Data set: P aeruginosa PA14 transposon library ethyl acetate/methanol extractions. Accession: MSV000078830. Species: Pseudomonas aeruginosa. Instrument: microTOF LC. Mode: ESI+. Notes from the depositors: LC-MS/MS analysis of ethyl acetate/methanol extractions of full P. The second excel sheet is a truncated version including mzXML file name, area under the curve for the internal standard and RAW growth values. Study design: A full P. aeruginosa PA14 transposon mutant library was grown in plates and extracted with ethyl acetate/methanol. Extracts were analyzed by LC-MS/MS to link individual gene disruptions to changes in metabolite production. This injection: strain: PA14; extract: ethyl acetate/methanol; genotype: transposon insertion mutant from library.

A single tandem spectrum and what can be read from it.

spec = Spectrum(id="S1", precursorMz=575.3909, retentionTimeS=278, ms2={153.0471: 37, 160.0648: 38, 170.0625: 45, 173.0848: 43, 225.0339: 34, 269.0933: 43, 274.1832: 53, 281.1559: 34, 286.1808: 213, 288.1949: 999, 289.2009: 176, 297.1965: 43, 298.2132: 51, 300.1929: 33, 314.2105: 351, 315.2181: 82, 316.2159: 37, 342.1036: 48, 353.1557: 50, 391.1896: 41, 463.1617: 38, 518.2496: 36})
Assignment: Best ion formula, uncertain: C36H51N2O4+. This ion alone may not settle the call.
